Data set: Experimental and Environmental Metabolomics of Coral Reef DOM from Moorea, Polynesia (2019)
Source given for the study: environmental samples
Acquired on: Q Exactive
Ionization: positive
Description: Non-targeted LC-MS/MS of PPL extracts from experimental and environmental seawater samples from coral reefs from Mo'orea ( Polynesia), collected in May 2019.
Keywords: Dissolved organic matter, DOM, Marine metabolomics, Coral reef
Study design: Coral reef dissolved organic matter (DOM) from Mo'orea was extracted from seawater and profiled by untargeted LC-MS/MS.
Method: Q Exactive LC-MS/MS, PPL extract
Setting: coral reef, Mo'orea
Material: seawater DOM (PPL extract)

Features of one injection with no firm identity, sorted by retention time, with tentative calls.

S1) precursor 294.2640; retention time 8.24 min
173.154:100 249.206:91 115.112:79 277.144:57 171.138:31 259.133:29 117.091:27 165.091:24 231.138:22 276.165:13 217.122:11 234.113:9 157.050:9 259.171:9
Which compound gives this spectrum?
C15H36NO4+; most likely C15H32O4 as [M+NH4]+. No structure assigned. Much of the strong signal is not assigned to this ion.

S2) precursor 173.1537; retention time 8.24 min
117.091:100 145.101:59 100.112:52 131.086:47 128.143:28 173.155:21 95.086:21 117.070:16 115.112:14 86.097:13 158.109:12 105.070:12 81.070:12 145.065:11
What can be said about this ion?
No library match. No confident formula. Mass differences fit C4H8 to 117.091. Small ions: 128.143 C8H18N+, 117.091 C6H13O2+, 115.112 C7H15O+, 100.112 C6H14N+.

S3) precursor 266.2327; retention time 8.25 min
173.154:100[C10H21O2+ (loss of C3H11NO2)] 115.112:81[C7H15O+ (loss of C6H17NO3)] 249.206:67[C13H29O4+ (loss of NH3)] 117.091:35[C6H13O2+ (loss of C7H19NO2)] 97.101:9[C7H13+ (loss of C6H19NO4)] 101.096:5[C6H13O+ (loss of C7H19NO3)]
Identity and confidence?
Likely Tri(propylene glycol) butyl ether, CCCCOCC(C)OCC(C)OCC(C)O (C13H28O4, [M+NH4]+). Class: Organooxygen compounds. Estimated probability 0.71.
Candidates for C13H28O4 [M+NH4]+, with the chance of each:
Tri(propylene glycol) butyl ether, CCCCOCC(C)OCC(C)OCC(C)O, p=0.71
3-[3-(3-butoxypropoxy)propoxy]propan-1-ol, CCCCOCCCOCCCOCCCO, p=0.08
something else, p=0.21

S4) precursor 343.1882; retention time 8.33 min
243.099:100[C8H20O6P+ (loss of C6H12O)] 98.984:82[H4O4P+] 143.010:81[C2H8O5P+] 343.190:57[C14H32O7P+ (precursor)] 311.197:50 83.086:49[C6H11+] 149.096:40[C10H13O+ (loss of C4H19O6P)] 101.096:40[C6H13O+] 125.000:31[C2H6O4P+] 199.073:28[C6H16O5P+ (loss of C8H16O2)] 89.060:22[C4H9O2+] 308.194:20 113.096:20[C7H13O+] 119.086:18[C9H11+]
What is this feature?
Tentatively bis(2-butoxyethyl) 2-hydroxyethyl phosphate, CCCCOCCOP(=O)(OCCO)OCCOCCCC or a related isomer (C14H31O7P, [M+H]+). Estimated probability 0.51.
Candidates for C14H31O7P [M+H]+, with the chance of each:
bis(2-butoxyethyl) 2-hydroxyethyl phosphate, CCCCOCCOP(=O)(OCCO)OCCOCCCC, p=0.27
something else, p=0.73

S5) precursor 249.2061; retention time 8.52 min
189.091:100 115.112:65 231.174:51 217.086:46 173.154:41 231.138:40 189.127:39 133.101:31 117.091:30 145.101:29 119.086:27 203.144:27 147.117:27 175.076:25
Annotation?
C13H29O4+; most likely C13H28O4 as [M+H]+. No structure assigned. Much of the strong signal is not assigned to this ion.

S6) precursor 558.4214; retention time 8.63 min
117.091:100[C6H13O2+] 175.133:46[C9H19O3+] 233.175:20[C12H25O4+] 115.076:15[C6H11O2+] 99.044:6[C5H7O2+] 99.081:4[C6H11O+] 87.044:4[C4H7O2+] 291.216:4[C15H31O5+] 101.096:4[C6H13O+]
Which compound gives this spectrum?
[M+NH4]+ of C27H56O10; best candidate, uncertain: PPG (9), CC(O)COC(C)COC(C)COC(C)COC(C)COC(C)COC(C)COC(C)COC(C)CO. Class: Organooxygen compounds. Estimated probability 0.65.
Candidates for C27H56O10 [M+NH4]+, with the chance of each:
PPG (9), CC(O)COC(C)COC(C)COC(C)COC(C)COC(C)COC(C)COC(C)COC(C)CO, p=0.65
something else, p=0.35

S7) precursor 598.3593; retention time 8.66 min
267.159:100[C15H23O4+] 223.133:77[C13H19O3+] 135.081:67[C9H11O+] 89.060:61[C4H9O2+] 133.086:56[C6H13O3+] 161.096:46[C11H13O+] 355.212:38[C19H31O6+] 205.123:16[C13H17O2+] 311.186:15[C17H27O5+] 121.065:11[C8H9O+] 133.065:8[C9H9O+] 187.112:6[C13H15O+] 87.044:6[C4H7O2+] 399.238:5[C21H35O7+ (loss of C10H17NO3)]
Annotation?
Tentatively CC(C)(c1ccc(OCCOCCOCCOCCO)cc1)c1ccc(OCCOCCOCCOCCO)cc1 or a related isomer (C31H48O10, [M+NH4]+). Class: Benzene and substituted derivatives. Estimated probability 0.51.
Candidates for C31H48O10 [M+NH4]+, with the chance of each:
CC(C)(c1ccc(OCCOCCOCCOCCO)cc1)c1ccc(OCCOCCOCCOCCO)cc1, p=0.37
CCC(c1ccc(OCCOCCOCCOCCO)cc1)c1ccc(OCCOCCOCCOCCO)cc1, p=0.07
CC(C)(c1ccc(OCCOCCOCCO)cc1)c1ccc(OCCOCCOCCOCCO)c(CCO)c1, p=0.03
something else, p=0.53

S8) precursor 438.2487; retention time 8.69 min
403.216:100 389.155:64 421.178:64 343.154:54[C20H23O5+ (loss of C3H13NO2)] 343.191:54[C21H27O4+ (loss of C2H9NO3)] 385.199:52 403.173:51 107.086:47[C8H11+] 371.188:46 325.180:44[C21H25O3+ (loss of C2H11NO4)] 421.226:38 389.205:38 357.206:38[C22H29O4+ (loss of CH7NO3)] 311.129:38
What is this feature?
C23H36NO7+; most likely C23H32O7 as [M+NH4]+. No structure assigned. Estimated probability 0.96.

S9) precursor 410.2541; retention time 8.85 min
375.180:100 393.188:83 361.165:78 375.218:76[C22H31O5+ (loss of H2O + NH3)] 315.160:61[C19H23O4+ (loss of C3H13NO2)] 333.170:53[C19H25O5+ (loss of C3H11NO)] 343.154:52 347.185:46[C20H27O5+ (loss of C2H9NO)] 343.191:38[C21H27O4+ (loss of CH9NO2)] 357.207:37[C22H29O4+ (loss of 2 H2O + NH3)] 297.149:36[C19H21O3+ (loss of C3H15NO3)] 329.175:35[C20H25O4+ (loss of C2H11NO2)] 283.133:35 301.143:33
What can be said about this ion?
C22H36NO6+; most likely C22H32O6 as [M+NH4]+. No structure assigned. Estimated probability 0.89.

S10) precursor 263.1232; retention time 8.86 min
263.123:100[C13H24ClOS+ (precursor)] 95.086:78[C7H11+ (loss of C6H13ClOS)] 177.164:68[C13H21+ (loss of H3ClOS)] 81.070:61[C6H9+ (loss of C7H15ClOS)] 227.147:58[C13H23OS+ (loss of HCl)] 121.101:52[C9H13+ (loss of C4H11ClOS)] 107.086:35[C8H11+ (loss of C5H13ClOS)] 117.037:31[C5H9OS+ (loss of C8H15Cl)] 137.133:28[C10H17+ (loss of C3H7ClOS)] 109.101:27[C8H13+ (loss of C5H11ClOS)] 93.070:26[C7H9+ (loss of C6H15ClOS)] 77.006:26[C2H5OS+ (loss of C11H19Cl)] 135.117:24[C10H15+ (loss of C3H9ClOS)] 143.062:19[C8H12Cl+ (loss of C5H12OS)]
Best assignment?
Best ion formula, uncertain: C13H24ClOS+. Estimated probability 0.53.

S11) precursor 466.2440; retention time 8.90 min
101.060:100[C5H9O2+] 431.198:64 449.216:56 135.081:55[C9H11O+] 173.132:50[C13H17+] 371.186:50[C22H27O5+ (loss of C2H9NO3)] 399.178:47 417.191:47[C23H29O7+ (loss of CH7NO)] 431.247:42 107.049:42[C7H7O+] 145.101:41[C11H13+] 121.101:41[C9H13+] 119.086:40[C9H11+] 107.085:39[C8H11+]
Best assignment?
Best ion formula, uncertain: C24H36NO8+. Estimated probability 0.89.

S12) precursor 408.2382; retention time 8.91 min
391.214:100 179.107:46[C11H15O2+] 373.203:36 195.102:24[C11H15O3+] 177.091:21[C11H13O2+] 345.207:20[C21H29O4+ (loss of CH5NO2)] 161.096:19[C11H13O+] 133.101:18[C10H13+] 313.181:16[C20H25O3+ (loss of C2H9NO3)] 373.163:16 213.113:16[C11H17O4+ (loss of C11H17NO2)] 107.086:16[C8H11+] 135.117:16[C10H15+] 327.197:15
Identity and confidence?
C22H34NO6+; most likely C22H30O6 as [M+NH4]+. No structure assigned. Estimated probability 0.98.
Candidates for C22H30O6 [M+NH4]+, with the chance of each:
Neoquassin, COC1=CC(C)C2CC3OC(O)CC4C(C)=C(OC)C(=O)C(C2(C)C1=O)C34C, p=0.12
something else, p=0.88

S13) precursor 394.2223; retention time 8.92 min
140.038:100 359.187:43[C21H27O5+ (loss of H2O + NH3)] 377.197:40[C21H29O6+ (loss of NH3)] 299.165:26[C19H23O3+ (loss of C2H9NO3)] 345.171:26[C20H25O5+ (loss of CH7NO)] 331.192:25 327.160:17[C20H23O4+ (loss of CH9NO2)] 313.181:17[C20H25O3+ (loss of CH7NO3)] 376.252:15 317.176:12[C19H25O4+ (loss of C2H7NO2)] 341.176:12[C21H25O4+ (loss of 2 H2O + NH3)] 281.155:12[C19H21O2+ (loss of C2H11NO4)] 257.153:11[C17H21O2+ (loss of C4H11NO4)] 359.224:11
What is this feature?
C21H32NO6+; most likely C21H28O6 as [M+NH4]+. No structure assigned. Estimated probability 0.97.

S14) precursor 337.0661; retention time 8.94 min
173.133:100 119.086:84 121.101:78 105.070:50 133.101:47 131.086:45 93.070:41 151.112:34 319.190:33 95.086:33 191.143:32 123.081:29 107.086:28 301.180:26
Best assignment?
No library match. No confident formula. Small ions: 133.101 C10H13+, 131.086 C10H11+, 123.081 C8H11O+, 121.101 C9H13+, 119.086 C9H11+, 107.086 C8H11+, 105.070 C8H9+, 95.086 C7H11+, 93.070 C7H9+.

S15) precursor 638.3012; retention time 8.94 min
155.070:100[C8H11O3+] 87.044:29[C4H7O2+] 259.118:24[C12H19O6+] 345.155:19[C16H25O8+] 173.081:15[C8H13O4+] 241.106:10 99.044:10[C5H7O2+] 89.060:8[C4H9O2+] 191.091:7[C8H15O5+] 135.080:7[C9H11O+] 277.129:7[C12H21O7+] 93.070:7[C7H9+] 123.080:7[C8H11O+] 95.049:6[C6H7O+]
What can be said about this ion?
Likely CC(O)CC(=O)OC(C)CC(=O)OC(C)CC(=O)OC(C)CC(=O)OC(C)CC(=O)OC(C)CC(=O)OC(C)CC(=O)O (C28H44O15, [M+NH4]+). Class: Carboxylic acids and derivatives. Estimated probability 0.71.
Candidates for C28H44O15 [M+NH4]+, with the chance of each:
CC(O)CC(=O)OC(C)CC(=O)OC(C)CC(=O)OC(C)CC(=O)OC(C)CC(=O)OC(C)CC(=O)OC(C)CC(=O)O, p=0.71
something else, p=0.29

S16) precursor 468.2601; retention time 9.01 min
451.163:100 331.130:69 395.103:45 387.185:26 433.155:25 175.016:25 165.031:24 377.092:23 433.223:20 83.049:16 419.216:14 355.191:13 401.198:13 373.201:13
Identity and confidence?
C24H38NO8+; most likely C24H34O8 as [M+NH4]+. No structure assigned. Much of the strong signal is not assigned to this ion.

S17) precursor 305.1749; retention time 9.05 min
287.201:100 305.175:36[C18H25O4+ (precursor)] 245.190:30 287.165:24[C18H23O3+ (loss of H2O)] 269.190:18 119.086:16[C9H11+ (loss of C9H14O4)] 171.117:15[C13H15+ (loss of C5H10O4)] 227.179:14[C17H23+ (loss of CH2O4)] 157.101:14[C12H13+ (loss of C6H12O4)] 185.132:13[C14H17+ (loss of C4H8O4)] 161.096:12[C11H13O+ (loss of C7H12O3)] 159.117:12[C12H15+ (loss of C6H10O4)] 143.086:12[C11H11+ (loss of C7H14O4)] 259.170:12[C17H23O2+ (loss of CH2O2)]
Which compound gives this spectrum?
Composition C18H25O4+; not identified further. Estimated probability 0.98.

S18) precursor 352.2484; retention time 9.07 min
229.159:100 201.164:97[C15H21+ (loss of C5H13NO4)] 317.212:81[C20H29O3+ (loss of H2O + NH3)] 299.200:62[C20H27O2+ (loss of 2 H2O + NH3)] 335.222:40[C20H31O4+ (loss of NH3)] 335.185:33 317.175:30 271.206:25[C19H27O+ (loss of CH7NO3)] 257.154:20[C17H21O2+ (loss of C3H13NO2)] 303.160:19 247.169:19[C16H23O2+ (loss of C4H11NO2)] 289.180:16[C18H25O3+ (loss of C2H9NO)] 116.071:15 271.170:14[C18H23O2+ (loss of C2H11NO2)]
Which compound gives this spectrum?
C20H34NO4+; most likely C20H30O4 as [M+NH4]+. No structure assigned. Estimated probability 0.99.

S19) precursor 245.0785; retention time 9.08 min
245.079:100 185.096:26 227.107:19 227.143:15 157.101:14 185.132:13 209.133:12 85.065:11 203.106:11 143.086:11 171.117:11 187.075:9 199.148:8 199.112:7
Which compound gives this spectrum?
Best ion formula, uncertain: C12H14NaO4+.

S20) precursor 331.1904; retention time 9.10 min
331.192:100[C20H27O4+ (precursor)] 313.181:41 111.117:27[C8H15+] 109.101:26[C8H13+] 159.081:23[C11H11O+ (loss of C9H16O3)] 285.186:18 267.176:16 269.192:15 185.096:15[C13H13O+ (loss of C7H14O3)] 183.117:14[C14H15+ (loss of C6H12O4)] 295.170:14[C20H23O2+ (loss of 2 H2O)] 107.085:14[C8H11+] 95.086:13[C7H11+] 203.071:13[C12H11O3+ (loss of C8H16O)]
What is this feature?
Composition C20H27O4+; not identified further. Estimated probability 1.00.

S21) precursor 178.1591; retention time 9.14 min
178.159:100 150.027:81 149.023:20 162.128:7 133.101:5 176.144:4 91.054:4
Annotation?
Composition C12H20N+; not identified further. Much of the strong signal is not assigned to this ion.

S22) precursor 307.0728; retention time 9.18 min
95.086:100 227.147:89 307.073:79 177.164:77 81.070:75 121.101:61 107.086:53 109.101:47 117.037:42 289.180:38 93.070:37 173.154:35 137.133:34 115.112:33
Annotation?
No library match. No confident formula. Small ions: 121.101 C9H13+, 109.101 C8H13+, 107.086 C8H11+, 95.086 C7H11+, 93.070 C7H9+, 81.070 C6H9+.

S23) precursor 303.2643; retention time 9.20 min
226.180:100[C13H24NO2+ (loss of C3H11NO)] 258.207:18[C14H28NO3+ (loss of C2H7N)] 259.191:11 163.148:9[C12H19+ (loss of C4H16N2O3)] 180.175:9 181.159:5 81.070:4[C6H9+] 107.086:4[C8H11+ (loss of C8H24N2O3)] 121.101:4[C9H13+ (loss of C7H22N2O3)] 173.133:4 95.086:4[C7H11+]
What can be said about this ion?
Best ion formula, uncertain: C16H35N2O3+. Estimated probability 0.60.

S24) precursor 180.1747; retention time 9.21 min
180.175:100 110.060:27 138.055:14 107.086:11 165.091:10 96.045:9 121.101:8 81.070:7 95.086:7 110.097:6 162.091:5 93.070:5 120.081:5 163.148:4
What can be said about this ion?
Composition C12H22N+; not identified further. This scan alone may not settle the call.

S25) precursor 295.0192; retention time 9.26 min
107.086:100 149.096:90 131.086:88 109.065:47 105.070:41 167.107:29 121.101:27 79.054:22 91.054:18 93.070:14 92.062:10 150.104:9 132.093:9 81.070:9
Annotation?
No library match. No confident formula. Small ions: 93.070 C7H9+, 91.054 C7H7+, 81.070 C6H9+, 79.054 C6H7+. Often a marker: 91.054 (benzyl or tropylium); isomers are possible.

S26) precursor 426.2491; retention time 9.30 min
171.138:100[C10H19O2+] 377.197:63[C21H29O6+ (loss of CH7NO)] 391.214:49 359.186:44[C21H27O5+ (loss of CH9NO2)] 395.210:41 81.070:36[C6H9+] 107.086:36[C8H11+] 409.177:35 133.101:35[C10H13+] 377.159:34 145.101:34[C11H13+] 121.101:33[C9H13+] 299.164:33[C19H23O3+ (loss of C3H13NO4)] 285.149:33
Best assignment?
C22H36NO7+; most likely C22H32O7 as [M+NH4]+. No structure assigned. Estimated probability 0.85.

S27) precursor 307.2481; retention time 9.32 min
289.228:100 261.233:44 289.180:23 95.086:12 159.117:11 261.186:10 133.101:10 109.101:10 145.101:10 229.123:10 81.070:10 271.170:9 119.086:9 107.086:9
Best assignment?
Best ion formula, uncertain: C16H35O5+. This scan alone may not settle the call. Much of the strong signal is not assigned to this ion.

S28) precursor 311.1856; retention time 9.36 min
209.117:100[C12H17O3+ (loss of C5H10O2)] 237.112:82[C13H17O4+ (loss of C4H10O)] 255.123:16[C13H19O5+ (loss of C4H8)] 153.055:9[C8H9O3+ (loss of C9H18O2)] 293.176:7 311.186:6[C17H27O5+ (precursor)] 191.107:5[C12H15O2+ (loss of C5H12O3)] 111.044:5[C6H7O2+] 181.050:4[C9H9O4+ (loss of C8H18O)]
What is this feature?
C17H27O5+; most likely C17H26O5 as [M+H]+. No structure assigned. Estimated probability 0.83.

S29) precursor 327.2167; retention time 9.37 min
98.984:100 121.065:59[C8H9O+] 89.060:46 271.154:37[C14H23O5+ (loss of C4H8)] 165.091:34[C10H13O2+ (loss of C8H18O3)] 93.070:21[C7H9+] 81.070:21[C6H9+] 95.086:20[C7H11+] 121.101:19[C9H13+] 109.101:19[C8H13+] 107.085:18[C8H11+] 133.086:18 147.080:17[C10H11O+ (loss of C8H20O4)] 221.154:17[C14H21O2+ (loss of C4H10O3)]
Identity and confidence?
C18H31O5+; most likely C18H30O5 as [M+H]+. No structure assigned. Estimated probability 0.93.
